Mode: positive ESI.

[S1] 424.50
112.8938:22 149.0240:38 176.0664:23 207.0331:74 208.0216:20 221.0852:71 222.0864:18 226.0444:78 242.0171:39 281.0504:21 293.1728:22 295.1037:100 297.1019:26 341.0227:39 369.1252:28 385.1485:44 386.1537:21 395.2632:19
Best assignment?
Reads as siloxane background ion. This scan alone may not settle the call. Retention 4.0 min.

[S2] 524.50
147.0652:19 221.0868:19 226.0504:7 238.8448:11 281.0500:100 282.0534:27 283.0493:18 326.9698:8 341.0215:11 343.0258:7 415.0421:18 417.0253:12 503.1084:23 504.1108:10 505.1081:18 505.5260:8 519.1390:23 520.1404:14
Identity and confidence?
Reads as siloxane background ion. Retention 4.0 min.

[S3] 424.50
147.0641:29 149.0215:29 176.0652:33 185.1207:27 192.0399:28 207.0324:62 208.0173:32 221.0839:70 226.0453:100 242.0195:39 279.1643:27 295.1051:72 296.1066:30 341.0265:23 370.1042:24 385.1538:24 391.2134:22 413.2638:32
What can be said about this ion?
Reads as siloxane background ion. This scan alone may not settle the call. Retention 4.0 min.

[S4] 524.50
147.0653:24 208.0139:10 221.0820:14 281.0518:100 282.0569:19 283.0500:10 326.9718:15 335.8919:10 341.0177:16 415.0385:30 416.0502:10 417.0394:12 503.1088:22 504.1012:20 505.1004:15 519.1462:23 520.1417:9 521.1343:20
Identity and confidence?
Reads as siloxane background ion. Retention 4.0 min.

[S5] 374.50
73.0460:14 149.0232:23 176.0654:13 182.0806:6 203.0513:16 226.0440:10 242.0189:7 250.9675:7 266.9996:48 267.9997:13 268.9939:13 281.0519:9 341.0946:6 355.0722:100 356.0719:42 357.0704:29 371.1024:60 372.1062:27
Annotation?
Reads as siloxane background ion. This scan alone may not settle the call. Retention 4.0 min.

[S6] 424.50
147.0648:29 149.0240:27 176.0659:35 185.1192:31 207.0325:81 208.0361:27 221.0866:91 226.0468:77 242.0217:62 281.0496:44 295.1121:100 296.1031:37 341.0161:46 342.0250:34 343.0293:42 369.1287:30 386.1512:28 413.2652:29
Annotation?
Reads as siloxane background ion. This scan alone may not settle the call. Retention 4.0 min.

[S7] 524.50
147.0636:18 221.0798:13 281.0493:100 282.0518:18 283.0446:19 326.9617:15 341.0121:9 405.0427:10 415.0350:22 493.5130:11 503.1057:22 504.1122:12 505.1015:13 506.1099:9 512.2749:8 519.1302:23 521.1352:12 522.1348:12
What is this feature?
Reads as siloxane background ion. Retention 4.0 min.

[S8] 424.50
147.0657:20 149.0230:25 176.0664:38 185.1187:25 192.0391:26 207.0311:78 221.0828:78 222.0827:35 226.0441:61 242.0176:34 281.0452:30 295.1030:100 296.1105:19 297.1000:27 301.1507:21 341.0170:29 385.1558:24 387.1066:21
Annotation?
Reads as siloxane background ion. This scan alone may not settle the call. Retention 4.1 min.

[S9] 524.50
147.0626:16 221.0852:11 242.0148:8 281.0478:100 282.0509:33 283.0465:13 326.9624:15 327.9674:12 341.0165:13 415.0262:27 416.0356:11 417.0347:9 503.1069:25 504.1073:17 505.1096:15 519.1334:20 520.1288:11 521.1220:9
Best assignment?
Reads as siloxane background ion. Retention 4.1 min.

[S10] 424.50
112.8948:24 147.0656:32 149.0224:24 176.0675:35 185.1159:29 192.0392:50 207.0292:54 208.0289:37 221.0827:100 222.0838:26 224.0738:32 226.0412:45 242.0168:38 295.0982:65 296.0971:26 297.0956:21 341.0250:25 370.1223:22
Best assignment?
Reads as siloxane background ion. This scan alone may not settle the call. Retention 4.1 min.

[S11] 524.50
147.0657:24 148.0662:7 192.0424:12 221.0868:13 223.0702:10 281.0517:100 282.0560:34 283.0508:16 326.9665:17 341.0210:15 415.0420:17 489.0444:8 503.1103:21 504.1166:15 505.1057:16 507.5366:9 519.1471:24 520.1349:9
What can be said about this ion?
Reads as siloxane background ion. Retention 4.1 min.

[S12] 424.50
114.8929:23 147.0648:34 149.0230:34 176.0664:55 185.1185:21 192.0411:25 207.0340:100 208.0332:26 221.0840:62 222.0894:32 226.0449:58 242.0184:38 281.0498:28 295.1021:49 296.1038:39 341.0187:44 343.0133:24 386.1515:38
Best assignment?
Reads as siloxane background ion. This scan alone may not settle the call. Retention 4.1 min.

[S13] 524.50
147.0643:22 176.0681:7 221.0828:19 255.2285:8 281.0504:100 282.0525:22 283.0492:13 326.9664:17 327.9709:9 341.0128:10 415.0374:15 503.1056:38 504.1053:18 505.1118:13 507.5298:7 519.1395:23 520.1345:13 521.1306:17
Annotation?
Reads as siloxane background ion. Retention 4.1 min.

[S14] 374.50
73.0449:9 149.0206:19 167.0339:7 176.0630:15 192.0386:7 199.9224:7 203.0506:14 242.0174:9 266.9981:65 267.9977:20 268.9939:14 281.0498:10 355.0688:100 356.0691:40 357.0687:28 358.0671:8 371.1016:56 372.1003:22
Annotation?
Reads as siloxane background ion. This scan alone may not settle the call. Retention 4.1 min.

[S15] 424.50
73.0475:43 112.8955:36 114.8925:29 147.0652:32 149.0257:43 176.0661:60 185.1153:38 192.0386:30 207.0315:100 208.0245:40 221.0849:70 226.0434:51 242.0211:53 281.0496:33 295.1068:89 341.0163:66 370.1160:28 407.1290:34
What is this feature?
Reads as siloxane background ion. This scan alone may not settle the call. Retention 4.1 min.

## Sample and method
Organism or sample type: Homo sapiens
Mass spectrometer: TripleTOF 5600+
Study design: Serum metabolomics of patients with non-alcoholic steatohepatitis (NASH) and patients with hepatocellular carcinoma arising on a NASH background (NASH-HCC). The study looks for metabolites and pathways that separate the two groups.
Sample metadata: clinical group: NASH with hepatocellular carcinoma; method: SWATH positive mode; material: serum
Project: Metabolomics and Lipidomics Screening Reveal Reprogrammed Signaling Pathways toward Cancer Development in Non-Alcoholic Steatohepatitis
